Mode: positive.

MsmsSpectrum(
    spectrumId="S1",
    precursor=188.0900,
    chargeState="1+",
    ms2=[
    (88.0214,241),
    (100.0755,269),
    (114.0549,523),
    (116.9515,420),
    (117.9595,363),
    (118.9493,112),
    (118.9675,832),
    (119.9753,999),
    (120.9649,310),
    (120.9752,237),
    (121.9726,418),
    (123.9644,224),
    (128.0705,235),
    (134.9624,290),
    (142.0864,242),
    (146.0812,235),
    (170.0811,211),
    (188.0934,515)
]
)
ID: Fragments with one fitting formula: 170.0811 C8H12NO3+, 146.0812 C6H12NO3+, 142.0864 C7H12NO2+, 128.0705 C6H10NO2+, 114.0549 C5H8NO2+, 100.0755 C5H10NO+. Observed at 522 s.

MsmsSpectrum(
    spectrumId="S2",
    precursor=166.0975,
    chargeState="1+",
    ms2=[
    (59.0609,64,"C2H7N2+"),
    (83.0605,236,"C4H7N2+"),
    (84.0445,49,"C4H6NO+"),
    (107.0605,69,"C6H7N2+"),
    (120.0808,269),
    (123.0919,41,"C7H11N2+"),
    (124.0507,75,"C5H6N3O+"),
    (124.0870,999,"C6H10N3+"),
    (125.0712,120,"C6H9N2O+"),
    (125.0822,441),
    (142.0615,38),
    (148.0868,189,"C8H10N3+"),
    (149.0707,62,"C8H9N2O+"),
    (149.0824,70),
    (150.0662,32),
    (166.0973,624,"C8H12N3O+ precursor")
]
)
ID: C8H12N3O+; most likely C8H11N3O as [M+H]+. No structure assigned. Estimated probability 0.87. Observed at 539 s.
Structure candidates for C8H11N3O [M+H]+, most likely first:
  N-(2,5-dimethylpyrimidin-4-yl)acetamide, CC(=O)Nc1nc(C)ncc1C (in silico): 0.09
  CC(=O)Nc1cnc(C)nc1C (in silico): 0.04
  CC(=O)Nc1nc(C)cnc1C (in silico): 0.04
  other: 0.83

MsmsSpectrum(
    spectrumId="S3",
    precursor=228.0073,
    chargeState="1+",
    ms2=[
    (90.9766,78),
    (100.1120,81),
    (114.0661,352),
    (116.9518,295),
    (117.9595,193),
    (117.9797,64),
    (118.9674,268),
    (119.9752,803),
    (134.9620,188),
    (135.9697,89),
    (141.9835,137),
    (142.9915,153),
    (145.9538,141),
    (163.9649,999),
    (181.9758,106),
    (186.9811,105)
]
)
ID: Likely inorganic or metal-containing ion. Estimated probability 0.80. Observed at 544 s.

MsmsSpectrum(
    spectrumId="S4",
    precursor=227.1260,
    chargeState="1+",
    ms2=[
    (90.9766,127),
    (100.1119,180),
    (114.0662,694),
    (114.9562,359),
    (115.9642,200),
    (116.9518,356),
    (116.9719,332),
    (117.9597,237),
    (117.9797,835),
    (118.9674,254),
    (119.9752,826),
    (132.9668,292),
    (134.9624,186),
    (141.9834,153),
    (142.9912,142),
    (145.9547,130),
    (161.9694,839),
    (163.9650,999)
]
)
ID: Likely inorganic or metal-containing ion. Estimated probability 0.80. Observed at 535 s.

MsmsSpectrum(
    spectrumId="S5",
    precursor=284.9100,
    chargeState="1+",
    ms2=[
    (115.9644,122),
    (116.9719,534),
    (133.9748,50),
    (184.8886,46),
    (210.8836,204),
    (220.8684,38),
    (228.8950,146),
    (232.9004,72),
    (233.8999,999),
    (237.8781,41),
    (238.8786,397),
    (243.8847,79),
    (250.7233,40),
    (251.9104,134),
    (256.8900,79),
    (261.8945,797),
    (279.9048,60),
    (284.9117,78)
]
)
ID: Likely inorganic or metal-containing ion. Estimated probability 0.80. Observed at 530 s.

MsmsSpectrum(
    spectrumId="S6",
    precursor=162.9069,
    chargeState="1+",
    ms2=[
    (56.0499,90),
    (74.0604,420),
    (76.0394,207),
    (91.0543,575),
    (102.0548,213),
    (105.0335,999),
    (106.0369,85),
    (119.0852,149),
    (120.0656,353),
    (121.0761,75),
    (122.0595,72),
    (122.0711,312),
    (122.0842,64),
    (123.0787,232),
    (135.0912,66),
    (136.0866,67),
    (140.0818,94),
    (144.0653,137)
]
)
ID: Unknown. Observed at 531 s.

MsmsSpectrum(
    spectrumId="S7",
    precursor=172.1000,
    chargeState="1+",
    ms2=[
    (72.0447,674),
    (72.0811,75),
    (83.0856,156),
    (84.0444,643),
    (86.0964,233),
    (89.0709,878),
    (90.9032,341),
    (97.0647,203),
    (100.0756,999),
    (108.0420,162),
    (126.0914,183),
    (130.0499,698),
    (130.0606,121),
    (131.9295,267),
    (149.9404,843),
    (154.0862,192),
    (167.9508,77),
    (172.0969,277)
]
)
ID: Unknown. Observed at 525 s.

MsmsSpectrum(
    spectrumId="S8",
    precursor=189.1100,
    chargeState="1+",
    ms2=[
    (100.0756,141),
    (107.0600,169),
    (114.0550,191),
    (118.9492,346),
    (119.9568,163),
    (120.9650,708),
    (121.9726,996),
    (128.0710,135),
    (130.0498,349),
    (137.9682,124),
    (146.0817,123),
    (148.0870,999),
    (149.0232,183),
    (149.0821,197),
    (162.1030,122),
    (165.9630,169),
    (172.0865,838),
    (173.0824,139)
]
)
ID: Fragments with one fitting formula: 146.0817 C6H12NO3+, 130.0498 C5H8NO3+, 128.0710 C6H10NO2+, 114.0550 C5H8NO2+, 107.0600 C6H7N2+. Observed at 537 s.

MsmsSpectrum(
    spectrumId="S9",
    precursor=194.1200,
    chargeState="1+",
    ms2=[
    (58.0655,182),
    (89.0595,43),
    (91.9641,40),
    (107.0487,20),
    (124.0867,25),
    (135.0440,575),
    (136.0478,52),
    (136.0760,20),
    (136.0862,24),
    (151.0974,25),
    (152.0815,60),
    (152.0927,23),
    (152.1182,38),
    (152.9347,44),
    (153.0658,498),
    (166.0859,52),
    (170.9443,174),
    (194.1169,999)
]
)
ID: Fragments with one fitting formula: 89.0595 C4H9O2+, 58.0655 C3H8N+. Observed at 536 s.

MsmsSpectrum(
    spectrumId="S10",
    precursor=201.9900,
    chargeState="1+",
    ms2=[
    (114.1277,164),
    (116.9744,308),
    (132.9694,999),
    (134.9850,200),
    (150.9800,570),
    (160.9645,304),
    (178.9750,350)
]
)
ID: Likely inorganic or metal-containing ion. Estimated probability 0.80. Observed at 527 s.

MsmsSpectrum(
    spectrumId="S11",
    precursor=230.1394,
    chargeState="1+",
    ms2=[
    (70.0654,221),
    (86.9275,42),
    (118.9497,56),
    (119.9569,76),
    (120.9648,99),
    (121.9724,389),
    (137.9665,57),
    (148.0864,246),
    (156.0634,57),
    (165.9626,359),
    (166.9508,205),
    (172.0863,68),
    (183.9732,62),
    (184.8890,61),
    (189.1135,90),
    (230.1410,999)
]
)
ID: Ion formula probably C12H16N5+. The call may need more than this one scan. Observed at 543 s.

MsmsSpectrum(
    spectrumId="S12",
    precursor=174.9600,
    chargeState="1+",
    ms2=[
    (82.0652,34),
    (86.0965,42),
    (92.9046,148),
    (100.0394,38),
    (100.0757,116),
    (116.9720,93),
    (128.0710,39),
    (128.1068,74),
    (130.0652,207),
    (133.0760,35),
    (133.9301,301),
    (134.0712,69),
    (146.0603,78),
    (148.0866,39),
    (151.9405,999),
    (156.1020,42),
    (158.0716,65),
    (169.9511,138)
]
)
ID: Likely inorganic or metal-containing ion. This scan alone may not settle the call. Estimated probability 0.78. Observed at 537 s.

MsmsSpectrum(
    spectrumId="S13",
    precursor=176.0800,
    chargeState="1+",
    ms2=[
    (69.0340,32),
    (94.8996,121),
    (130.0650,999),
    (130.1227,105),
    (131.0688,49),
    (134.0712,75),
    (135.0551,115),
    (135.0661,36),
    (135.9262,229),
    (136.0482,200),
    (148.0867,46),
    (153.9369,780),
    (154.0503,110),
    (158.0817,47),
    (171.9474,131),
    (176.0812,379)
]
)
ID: Fragments with one fitting formula: 134.0712 C7H8N3+, 130.0650 C9H8N+. Often a marker: 130.0650 (indole methylene); isomers are possible. Observed at 525 s.

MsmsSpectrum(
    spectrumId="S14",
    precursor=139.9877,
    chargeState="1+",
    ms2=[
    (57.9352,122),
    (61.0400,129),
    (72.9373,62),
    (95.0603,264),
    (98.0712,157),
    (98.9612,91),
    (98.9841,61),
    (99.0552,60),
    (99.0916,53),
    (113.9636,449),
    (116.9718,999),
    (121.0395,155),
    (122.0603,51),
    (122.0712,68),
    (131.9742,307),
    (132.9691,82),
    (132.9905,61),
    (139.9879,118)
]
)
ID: Likely inorganic or metal-containing ion. This scan alone may not settle the call. Estimated probability 0.78. Observed at 523 s.

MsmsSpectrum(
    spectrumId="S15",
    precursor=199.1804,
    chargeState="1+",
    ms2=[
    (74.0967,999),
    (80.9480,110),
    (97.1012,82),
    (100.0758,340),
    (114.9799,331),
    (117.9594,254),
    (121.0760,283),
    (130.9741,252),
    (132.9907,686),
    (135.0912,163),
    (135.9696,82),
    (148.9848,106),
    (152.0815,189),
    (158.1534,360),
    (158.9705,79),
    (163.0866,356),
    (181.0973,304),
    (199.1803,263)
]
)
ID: Ion formula probably C11H23N2O+. This scan alone may not settle the call. Much of the strong signal is not assigned to this ion. Observed at 536 s.

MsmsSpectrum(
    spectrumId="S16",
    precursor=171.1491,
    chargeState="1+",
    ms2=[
    (55.0547,63,"C4H7+"),
    (72.0446,375,"C3H6NO+"),
    (79.0544,33,"C6H7+"),
    (83.0857,112,"C6H11+"),
    (84.0445,517,"C4H6NO+"),
    (89.0709,585,"C3H9N2O+"),
    (95.0128,74),
    (96.0680,37),
    (97.0647,95,"C6H9O+"),
    (100.0756,715,"C5H10NO+"),
    (109.0761,30,"C6H9N2+"),
    (112.0757,70,"C6H10NO+"),
    (125.0710,120),
    (126.0551,26),
    (126.0913,68,"C7H12NO+"),
    (130.0498,572),
    (154.0863,63),
    (171.1491,999,"C9H19N2O+ precursor")
]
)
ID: [M+H]+ of C9H18N2O; a weak lead is 3-Cyclohexyl-1,1-dimethylurea, CN(C)C(=O)NC1CCCCC1 or something close to it. Estimated probability 0.55. Observed at 526 s.
Structure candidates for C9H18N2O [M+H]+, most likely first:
  3-Cyclohexyl-1,1-dimethylurea, CN(C)C(=O)NC1CCCCC1: 0.44
  other: 0.56

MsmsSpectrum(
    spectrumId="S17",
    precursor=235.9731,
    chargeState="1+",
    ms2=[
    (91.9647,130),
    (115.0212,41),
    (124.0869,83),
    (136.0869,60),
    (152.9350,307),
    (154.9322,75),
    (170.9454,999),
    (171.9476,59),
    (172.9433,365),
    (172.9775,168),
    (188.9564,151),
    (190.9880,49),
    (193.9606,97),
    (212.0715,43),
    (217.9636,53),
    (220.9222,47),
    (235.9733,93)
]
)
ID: Likely inorganic or metal-containing ion. Estimated probability 0.80. Observed at 538 s.

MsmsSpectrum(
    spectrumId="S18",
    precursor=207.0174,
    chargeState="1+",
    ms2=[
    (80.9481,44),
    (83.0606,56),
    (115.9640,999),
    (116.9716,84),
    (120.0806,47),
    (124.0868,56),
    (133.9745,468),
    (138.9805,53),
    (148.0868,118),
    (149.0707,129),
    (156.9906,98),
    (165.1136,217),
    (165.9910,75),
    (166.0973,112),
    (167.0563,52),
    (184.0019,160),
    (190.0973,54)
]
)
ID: Fragments with one fitting formula: 83.0606 C4H7N2+. Observed at 535 s.

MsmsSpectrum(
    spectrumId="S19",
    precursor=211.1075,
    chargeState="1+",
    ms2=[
    (68.0498,11,"C4H6N+"),
    (70.0654,201,"C4H8N+"),
    (86.0601,175,"C4H8NO+"),
    (98.0599,68,"C5H8NO+"),
    (114.0550,56,"C5H8NO2+"),
    (114.0660,11),
    (164.0815,12),
    (166.0974,7),
    (167.1187,6),
    (194.0925,37),
    (211.1076,999,"C10H15N2O3+ precursor")
]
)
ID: [M+H]+ of C10H14N2O3; a weak lead is Cyclic-Pro-hyp, O=C1C2CC(O)CN2C(=O)C2CCCN12 or something close to it. Likely class: Carboxylic acids and derivatives. Estimated probability 0.61. Observed at 528 s.
Structure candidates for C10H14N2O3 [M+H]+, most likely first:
  Cyclic-Pro-hyp, O=C1C2CC(O)CN2C(=O)C2CCCN12: 0.61
  other: 0.39

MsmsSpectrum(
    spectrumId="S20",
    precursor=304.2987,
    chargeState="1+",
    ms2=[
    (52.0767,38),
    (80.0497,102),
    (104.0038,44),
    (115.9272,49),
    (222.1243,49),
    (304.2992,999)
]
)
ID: Ion formula probably C21H38N+. Observed at 532 s.

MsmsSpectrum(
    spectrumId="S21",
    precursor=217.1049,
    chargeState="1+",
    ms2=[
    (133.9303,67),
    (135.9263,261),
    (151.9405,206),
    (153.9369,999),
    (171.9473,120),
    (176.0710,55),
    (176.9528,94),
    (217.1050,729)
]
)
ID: Likely inorganic or metal-containing ion. Estimated probability 0.80. Observed at 520 s.

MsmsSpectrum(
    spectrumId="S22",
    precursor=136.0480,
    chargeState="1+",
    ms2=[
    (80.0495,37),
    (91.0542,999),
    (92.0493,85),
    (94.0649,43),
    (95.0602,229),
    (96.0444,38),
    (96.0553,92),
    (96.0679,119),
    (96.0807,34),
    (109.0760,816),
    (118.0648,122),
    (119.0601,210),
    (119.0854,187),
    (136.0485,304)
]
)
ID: Fragments with one fitting formula: 96.0553 C4H6N3+. Observed at 530 s.

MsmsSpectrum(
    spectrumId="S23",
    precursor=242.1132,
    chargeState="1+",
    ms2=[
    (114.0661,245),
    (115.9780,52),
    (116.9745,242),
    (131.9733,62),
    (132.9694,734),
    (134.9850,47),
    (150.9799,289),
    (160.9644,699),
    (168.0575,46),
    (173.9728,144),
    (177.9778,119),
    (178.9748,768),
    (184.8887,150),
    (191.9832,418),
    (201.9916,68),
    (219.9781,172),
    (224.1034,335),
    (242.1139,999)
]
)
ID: Likely inorganic or metal-containing ion. Estimated probability 0.80. Observed at 525 s.

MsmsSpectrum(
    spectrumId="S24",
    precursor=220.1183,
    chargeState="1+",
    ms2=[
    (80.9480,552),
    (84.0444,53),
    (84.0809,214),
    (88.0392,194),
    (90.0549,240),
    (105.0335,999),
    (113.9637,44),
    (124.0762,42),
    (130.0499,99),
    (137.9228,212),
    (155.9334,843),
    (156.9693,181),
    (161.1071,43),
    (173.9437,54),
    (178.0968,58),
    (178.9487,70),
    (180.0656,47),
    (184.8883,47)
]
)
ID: [M+H]+ of C9H17NO5; best candidate, uncertain: pantothenic acid, CC(C)(CO)C(O)C(=O)NCCC(=O)O. Much of the strong signal is not assigned to this ion. Observed at 539 s.

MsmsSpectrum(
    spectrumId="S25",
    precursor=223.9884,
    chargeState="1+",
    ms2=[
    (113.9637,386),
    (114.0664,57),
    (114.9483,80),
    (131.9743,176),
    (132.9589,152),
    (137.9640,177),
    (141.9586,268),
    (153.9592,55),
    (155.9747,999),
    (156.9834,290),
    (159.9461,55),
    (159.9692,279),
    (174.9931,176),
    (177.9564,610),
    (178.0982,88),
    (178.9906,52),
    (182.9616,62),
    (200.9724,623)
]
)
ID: Likely inorganic or metal-containing ion. Estimated probability 0.80. Observed at 539 s.

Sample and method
Source: Homo sapiens
Instrument: Q Exactive
Preparation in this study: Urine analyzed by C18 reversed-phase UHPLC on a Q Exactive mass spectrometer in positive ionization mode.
Sample: clinical group: healthy; method: C18 RP-UHPLC positive mode, Q Exactive; material: urine
Data set: SEED Grants - - Urine
MassIVE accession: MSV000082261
